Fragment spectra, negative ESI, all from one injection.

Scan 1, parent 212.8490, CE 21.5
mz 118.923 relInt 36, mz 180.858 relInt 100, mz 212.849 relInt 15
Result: Likely inorganic or metal-containing ion. Confidence 0.80. The spectrum may be mixed. Observed at 1850 s.

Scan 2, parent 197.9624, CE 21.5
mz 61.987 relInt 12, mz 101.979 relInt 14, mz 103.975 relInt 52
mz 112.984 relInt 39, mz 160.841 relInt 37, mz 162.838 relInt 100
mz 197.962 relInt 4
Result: Likely inorganic or metal-containing ion. Confidence 0.80. The spectrum may be mixed. Observed at 1850 s.

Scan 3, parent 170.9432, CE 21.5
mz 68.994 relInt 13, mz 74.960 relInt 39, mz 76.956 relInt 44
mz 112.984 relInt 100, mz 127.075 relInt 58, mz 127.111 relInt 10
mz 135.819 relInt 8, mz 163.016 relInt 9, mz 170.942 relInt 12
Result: Likely inorganic or metal-containing ion. Confidence 0.80. The spectrum may be mixed. Observed at 1850 s.

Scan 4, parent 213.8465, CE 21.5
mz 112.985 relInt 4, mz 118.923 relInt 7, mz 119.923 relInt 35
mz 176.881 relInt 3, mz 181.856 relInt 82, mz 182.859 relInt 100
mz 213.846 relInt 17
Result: Likely inorganic or metal-containing ion. Confidence 0.80. The spectrum may be mixed. Observed at 1851 s.

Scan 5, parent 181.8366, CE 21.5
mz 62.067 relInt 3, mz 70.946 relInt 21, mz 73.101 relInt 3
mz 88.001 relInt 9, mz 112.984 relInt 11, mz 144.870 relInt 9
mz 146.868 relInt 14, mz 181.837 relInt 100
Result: Likely inorganic or metal-containing ion. Confidence 0.80. Observed at 1851 s.

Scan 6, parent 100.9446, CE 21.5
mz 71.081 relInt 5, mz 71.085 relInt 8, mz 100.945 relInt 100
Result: Likely inorganic or metal-containing ion. This scan alone may not settle the call. Confidence 0.78. The spectrum may be mixed. Observed at 1851 s.

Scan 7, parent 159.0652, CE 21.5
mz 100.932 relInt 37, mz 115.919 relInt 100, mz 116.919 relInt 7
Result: Likely inorganic or metal-containing ion. Confidence 0.80. The spectrum may be mixed. Observed at 1851 s.

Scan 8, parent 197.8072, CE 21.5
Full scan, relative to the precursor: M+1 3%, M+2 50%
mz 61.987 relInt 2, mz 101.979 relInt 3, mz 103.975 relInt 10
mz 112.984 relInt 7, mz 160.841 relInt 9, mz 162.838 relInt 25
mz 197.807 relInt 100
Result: Likely inorganic or metal-containing ion. Confidence 0.80. Observed at 1852 s.

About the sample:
Species: Solanum lycopersicum
Acquired on: Thermo Q Exactive Plus Orbitrap
Study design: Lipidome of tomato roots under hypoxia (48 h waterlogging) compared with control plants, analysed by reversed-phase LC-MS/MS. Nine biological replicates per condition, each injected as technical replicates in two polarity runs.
Strain: Moneymaker
Method: C30 reversed phase, negative mode
Material: roots
Extract: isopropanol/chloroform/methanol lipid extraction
Treatment: hypoxia (48 h waterlogging)
Dataset: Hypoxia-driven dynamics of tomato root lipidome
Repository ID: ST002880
